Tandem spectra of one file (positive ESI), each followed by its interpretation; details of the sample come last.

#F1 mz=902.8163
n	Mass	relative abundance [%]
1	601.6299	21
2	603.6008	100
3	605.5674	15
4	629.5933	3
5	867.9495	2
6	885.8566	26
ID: Best ion formula, uncertain: C57H108NO6+. tR 28.3 min.

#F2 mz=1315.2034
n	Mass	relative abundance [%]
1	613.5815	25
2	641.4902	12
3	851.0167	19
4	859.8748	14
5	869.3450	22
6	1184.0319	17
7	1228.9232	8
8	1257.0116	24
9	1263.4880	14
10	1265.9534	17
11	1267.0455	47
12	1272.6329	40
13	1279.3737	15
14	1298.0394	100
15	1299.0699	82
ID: Ion formula C90H156NO4+; adduct and structure open. This ion alone may not settle the call. Some main peaks are unassigned, so the spectrum may be mixed. tR 28.5 min.

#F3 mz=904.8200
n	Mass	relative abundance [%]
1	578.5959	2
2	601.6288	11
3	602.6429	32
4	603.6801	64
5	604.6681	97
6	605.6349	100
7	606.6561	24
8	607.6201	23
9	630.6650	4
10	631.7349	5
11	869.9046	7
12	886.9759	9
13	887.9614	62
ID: Best ion formula, uncertain: C57H108NO6+. The selected precursor is its M+2 isotope peak. tR 28.3 min.

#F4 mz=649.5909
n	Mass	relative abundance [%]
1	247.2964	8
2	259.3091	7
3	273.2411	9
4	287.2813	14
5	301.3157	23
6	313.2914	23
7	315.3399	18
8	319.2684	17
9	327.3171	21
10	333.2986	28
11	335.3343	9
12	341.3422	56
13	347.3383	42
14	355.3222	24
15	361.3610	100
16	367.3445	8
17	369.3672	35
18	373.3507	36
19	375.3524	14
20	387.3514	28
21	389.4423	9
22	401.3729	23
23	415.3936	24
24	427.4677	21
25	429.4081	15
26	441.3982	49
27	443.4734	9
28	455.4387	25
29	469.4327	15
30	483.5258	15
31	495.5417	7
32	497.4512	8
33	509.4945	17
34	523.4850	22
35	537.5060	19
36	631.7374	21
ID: Best ion formula, uncertain: C45H77O2+. This scan alone may not settle the call. Some main peaks are unassigned, so the spectrum may be mixed. tR 28.6 min.

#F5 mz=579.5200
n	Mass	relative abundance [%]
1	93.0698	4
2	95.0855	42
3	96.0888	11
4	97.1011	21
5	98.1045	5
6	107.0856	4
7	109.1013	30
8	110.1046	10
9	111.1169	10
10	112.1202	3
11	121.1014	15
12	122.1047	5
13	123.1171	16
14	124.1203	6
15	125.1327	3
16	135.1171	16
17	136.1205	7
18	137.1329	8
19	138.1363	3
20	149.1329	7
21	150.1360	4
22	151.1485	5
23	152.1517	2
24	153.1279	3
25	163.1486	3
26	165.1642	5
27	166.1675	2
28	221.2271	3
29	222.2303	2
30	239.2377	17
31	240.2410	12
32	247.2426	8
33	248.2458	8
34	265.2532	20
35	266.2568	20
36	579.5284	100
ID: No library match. Formula: undetermined. Fragments with one fitting formula: 165.1642 C12H21+, 163.1486 C12H19+, 153.1279 C10H17O+, 151.1485 C11H19+, 149.1329 C11H17+, 137.1329 C10H17+, 135.1171 C10H15+, 125.1327 C9H17+, 123.1171 C9H15+, 121.1014 C9H13+, 111.1169 C8H15+, 109.1013 C8H13+, 107.0856 C8H11+, 97.1011 C7H13+, 95.0855 C7H11+, 93.0698 C7H9+. tR 28.2 min.

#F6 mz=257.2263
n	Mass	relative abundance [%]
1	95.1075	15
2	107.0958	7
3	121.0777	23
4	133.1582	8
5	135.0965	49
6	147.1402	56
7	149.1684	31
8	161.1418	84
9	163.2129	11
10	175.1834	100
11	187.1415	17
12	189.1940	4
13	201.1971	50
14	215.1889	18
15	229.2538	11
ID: Ion formula C19H29+; adduct and structure open. This scan alone may not settle the call. Some main peaks are unassigned, so the spectrum may be mixed. tR 28.6 min.

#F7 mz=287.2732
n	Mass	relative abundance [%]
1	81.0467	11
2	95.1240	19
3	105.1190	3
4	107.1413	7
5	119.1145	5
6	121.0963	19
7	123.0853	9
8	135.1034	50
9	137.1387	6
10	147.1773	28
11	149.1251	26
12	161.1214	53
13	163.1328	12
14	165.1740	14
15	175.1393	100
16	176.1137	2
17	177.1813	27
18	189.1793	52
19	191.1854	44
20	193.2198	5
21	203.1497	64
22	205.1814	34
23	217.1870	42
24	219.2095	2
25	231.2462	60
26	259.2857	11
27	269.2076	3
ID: Ion formula C21H35+; adduct and structure open. This scan alone may not settle the call. Some main peaks are unassigned, so the spectrum may be mixed. tR 28.6 min.

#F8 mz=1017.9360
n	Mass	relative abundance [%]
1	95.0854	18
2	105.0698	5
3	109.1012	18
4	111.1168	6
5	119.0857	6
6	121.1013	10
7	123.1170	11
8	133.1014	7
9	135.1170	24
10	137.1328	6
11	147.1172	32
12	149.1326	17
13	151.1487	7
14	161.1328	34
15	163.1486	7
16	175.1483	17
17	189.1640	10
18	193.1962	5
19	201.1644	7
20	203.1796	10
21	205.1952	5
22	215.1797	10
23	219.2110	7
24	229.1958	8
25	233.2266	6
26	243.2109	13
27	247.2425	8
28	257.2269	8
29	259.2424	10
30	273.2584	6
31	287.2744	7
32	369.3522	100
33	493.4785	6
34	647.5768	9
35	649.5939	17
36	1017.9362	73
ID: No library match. Formula: undetermined. Fragments with one fitting formula: 163.1486 C12H19+, 161.1328 C12H17+, 151.1487 C11H19+, 149.1326 C11H17+, 147.1172 C11H15+, 137.1328 C10H17+, 135.1170 C10H15+, 133.1014 C10H13+, 123.1170 C9H15+, 121.1013 C9H13+, 119.0857 C9H11+, 111.1168 C8H15+, 109.1012 C8H13+, 105.0698 C8H9+, 95.0854 C7H11+. tR 28.6 min.

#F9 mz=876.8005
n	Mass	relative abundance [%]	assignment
1	575.6252	5
2	577.5919	100	C39H77O2+
3	579.5909	6
4	603.6161	56
5	859.8674	14
ID: Best ion formula, uncertain: C55H106NO6+. tR 28.3 min.

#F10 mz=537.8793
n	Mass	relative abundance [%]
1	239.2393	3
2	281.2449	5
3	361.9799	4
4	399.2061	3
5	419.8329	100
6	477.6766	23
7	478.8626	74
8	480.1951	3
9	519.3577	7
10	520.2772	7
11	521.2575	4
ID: Likely inorganic or metal-containing ion. Confidence 0.80. tR 28.4 min.

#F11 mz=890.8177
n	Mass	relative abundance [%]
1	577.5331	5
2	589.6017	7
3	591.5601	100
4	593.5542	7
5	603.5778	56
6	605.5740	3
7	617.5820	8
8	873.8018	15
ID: Best ion formula, uncertain: C56H108NO6+. Confidence 0.64. tR 28.5 min.

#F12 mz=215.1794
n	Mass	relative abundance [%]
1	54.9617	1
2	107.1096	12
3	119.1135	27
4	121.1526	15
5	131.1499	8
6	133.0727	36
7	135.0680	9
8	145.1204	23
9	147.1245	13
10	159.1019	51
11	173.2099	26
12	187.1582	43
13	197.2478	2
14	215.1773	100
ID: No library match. Formula: undetermined. tR 28.6 min.

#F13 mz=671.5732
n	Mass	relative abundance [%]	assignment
1	95.0853	2
2	135.1170	3
3	147.1170	5	C11H15+
4	149.1328	3
5	161.1326	4	C12H17+
6	175.1482	3
7	303.2299	97	C18H32NaO2+
8	369.3521	15	C27H45+
9	671.5749	100	precursor
ID: Tentatively the lipid CE 18:2 (C45H76O2, [M+Na]+). Confidence 0.58. tR 28.6 min.

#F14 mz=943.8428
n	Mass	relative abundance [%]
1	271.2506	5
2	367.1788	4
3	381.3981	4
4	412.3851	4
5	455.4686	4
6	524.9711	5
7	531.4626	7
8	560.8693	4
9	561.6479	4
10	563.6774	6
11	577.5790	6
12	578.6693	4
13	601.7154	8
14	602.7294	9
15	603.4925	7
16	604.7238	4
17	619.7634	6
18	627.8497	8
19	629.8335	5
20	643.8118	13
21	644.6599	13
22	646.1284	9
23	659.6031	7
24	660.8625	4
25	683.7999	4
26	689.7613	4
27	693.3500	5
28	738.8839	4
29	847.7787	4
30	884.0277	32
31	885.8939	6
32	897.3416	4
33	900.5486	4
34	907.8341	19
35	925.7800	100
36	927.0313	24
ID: Best ion formula, uncertain: C59H111N2O6+. This ion alone may not settle the call. tR 28.3 min.

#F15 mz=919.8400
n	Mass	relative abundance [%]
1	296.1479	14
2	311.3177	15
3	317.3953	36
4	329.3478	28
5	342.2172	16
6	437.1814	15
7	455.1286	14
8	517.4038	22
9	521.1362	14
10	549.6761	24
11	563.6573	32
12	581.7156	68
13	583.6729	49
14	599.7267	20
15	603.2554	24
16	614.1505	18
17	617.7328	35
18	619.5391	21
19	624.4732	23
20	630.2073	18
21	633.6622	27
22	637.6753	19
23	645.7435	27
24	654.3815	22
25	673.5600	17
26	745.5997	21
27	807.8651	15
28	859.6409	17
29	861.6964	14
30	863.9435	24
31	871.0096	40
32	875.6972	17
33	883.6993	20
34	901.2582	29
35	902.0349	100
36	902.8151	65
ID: Best ion formula, uncertain: C57H111N2O6+. This ion alone may not settle the call. tR 28.3 min.

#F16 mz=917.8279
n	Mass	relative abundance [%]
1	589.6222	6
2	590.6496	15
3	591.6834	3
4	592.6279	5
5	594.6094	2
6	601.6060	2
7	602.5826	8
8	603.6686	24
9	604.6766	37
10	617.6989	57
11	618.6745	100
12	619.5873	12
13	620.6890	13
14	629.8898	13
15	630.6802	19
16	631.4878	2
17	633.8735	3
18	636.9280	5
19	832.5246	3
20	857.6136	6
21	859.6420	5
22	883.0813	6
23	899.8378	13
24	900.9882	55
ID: Ion formula C57H109N2O6+; adduct and structure open. This ion alone may not settle the call. tR 28.3 min.

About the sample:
Organism or sample type: Homo sapiens
Acquired on: LTQ Velos ETD
Study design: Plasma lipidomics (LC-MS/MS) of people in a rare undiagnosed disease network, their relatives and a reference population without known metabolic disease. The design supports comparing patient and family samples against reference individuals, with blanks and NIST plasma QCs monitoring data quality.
Method: LC-MS/MS lipidomics positive mode
Material: blood plasma
Clinical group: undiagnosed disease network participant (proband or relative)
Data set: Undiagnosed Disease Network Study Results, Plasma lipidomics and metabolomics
